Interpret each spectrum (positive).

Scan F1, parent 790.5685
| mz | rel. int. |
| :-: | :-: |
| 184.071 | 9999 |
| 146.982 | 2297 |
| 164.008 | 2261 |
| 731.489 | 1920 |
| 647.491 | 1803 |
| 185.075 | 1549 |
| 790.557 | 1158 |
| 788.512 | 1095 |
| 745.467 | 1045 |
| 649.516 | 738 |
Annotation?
Ion formula probably C46H81NO7P+. Observed at 788 s.

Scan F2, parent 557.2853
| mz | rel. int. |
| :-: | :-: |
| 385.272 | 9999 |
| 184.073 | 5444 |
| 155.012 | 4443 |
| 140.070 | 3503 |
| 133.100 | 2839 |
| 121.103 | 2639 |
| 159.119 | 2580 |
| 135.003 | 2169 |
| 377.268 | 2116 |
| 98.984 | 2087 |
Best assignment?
Small ions: 133.100 C10H13+. Observed at 413 s.

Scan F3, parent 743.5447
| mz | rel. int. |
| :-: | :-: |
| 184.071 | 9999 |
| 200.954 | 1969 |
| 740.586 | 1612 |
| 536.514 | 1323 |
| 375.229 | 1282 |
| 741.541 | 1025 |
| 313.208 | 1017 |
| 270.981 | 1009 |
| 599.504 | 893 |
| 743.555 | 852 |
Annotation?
Unknown. Observed at 609 s.

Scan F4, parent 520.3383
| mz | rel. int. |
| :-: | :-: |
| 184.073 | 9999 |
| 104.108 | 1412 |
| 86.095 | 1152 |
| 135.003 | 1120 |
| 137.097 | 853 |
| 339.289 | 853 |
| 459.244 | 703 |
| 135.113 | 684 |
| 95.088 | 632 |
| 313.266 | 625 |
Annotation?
C26H51NO7P+; most likely C26H50NO7P as [M+H]+. No structure assigned. Likely class: Glycerophospholipids. Observed at 422 s.
Peak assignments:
- 86.095: C5H12N+
- 339.289: C21H39O3+ (C5H12NO4P lost)

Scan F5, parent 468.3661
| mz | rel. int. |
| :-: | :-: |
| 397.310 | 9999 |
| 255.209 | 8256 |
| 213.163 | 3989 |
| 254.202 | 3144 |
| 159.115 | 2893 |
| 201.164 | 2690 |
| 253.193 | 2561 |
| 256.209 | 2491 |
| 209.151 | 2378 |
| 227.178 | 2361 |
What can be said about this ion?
Tentatively trihydroxycholestanoic acid, CC(CCCC(C)C1CCC2C3C(O)CC4CC(O)CCC4(C)C3CC(O)C12C)C(=O)O or a related isomer (C27H46O5, [M+NH4]+). Likely class: Steroids and steroid derivatives. Observed at 334 s.
Structure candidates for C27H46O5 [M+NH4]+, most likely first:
- trihydroxycholestanoic acid, CC(CCCC(C)C1CCC2C3C(O)CC4CC(O)CCC4(C)C3CC(O)C12C)C(=O)O: 9%
- CCC1C(O)C2C(CC(O)C3(C)C(C(C)CC(C)C(=O)O)CCC23)C2(C)CCC(O)CC12: 7%
- 3alpha,12alpha,22-Trihydroxy-5beta-cholestan-26-oic acid, CC(CCC(O)C(C)C1CCC2C3CCC4CC(O)CCC4(C)C3CC(O)C12C)C(=O)O: 4%
- 1beta,3alpha,7alpha-trihydroxy-5beta-cholestan-26-oic acid, CC(CCCC(C)C1CCC2C3C(O)CC4CC(O)CC(O)C4(C)C3CCC12C)C(=O)O: 3%
- none of these: 77%
Peak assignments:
- 201.164: C15H21+
- 213.163: C16H21+
- 227.178: C17H23+
- 254.202: C19H26+•
- 255.209: C19H27+
- 397.310: C27H41O2+ (H9NO3 lost)

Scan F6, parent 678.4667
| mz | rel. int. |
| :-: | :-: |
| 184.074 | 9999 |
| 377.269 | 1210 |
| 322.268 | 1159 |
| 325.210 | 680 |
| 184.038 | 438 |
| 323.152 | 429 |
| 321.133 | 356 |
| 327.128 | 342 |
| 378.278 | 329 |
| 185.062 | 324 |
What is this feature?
Ion formula probably C35H69NO9P+. Likely class: Glycerophospholipids. Observed at 465 s.

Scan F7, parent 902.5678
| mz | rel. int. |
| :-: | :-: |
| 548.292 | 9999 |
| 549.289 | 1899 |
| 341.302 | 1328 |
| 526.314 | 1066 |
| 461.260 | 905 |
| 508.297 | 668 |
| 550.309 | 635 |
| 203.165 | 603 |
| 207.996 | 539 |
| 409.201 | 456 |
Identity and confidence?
Ion formula probably C47H85NO13P+. A better scan would help confirm this. Observed at 469 s.
Peak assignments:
- 409.201: C25H29O5+
- 526.314: C24H49NO9P+

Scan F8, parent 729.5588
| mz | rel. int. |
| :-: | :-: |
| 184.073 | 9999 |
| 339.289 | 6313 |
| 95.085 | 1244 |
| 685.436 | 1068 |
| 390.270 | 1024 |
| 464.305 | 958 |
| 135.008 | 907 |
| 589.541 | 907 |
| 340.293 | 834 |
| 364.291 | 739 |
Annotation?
Small ions: 95.085 C7H11+. Observed at 587 s.

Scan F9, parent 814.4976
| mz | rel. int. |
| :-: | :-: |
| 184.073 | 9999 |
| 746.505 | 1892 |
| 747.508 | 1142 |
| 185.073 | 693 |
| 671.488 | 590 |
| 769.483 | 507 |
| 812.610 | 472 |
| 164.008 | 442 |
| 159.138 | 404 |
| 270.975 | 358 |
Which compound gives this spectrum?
Ion formula probably C46H73NO9P+. Observed at 601 s.
Peak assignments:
- 159.138: C9H19O2+

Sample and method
Organism or sample type: Mus musculus
Mass spectrometer: maXis 4G
Run details: material: gallbladder; extract: methanol-water (7:3); treatment: glycocholic acid gavage
Dataset: Bile acids gavage experiment
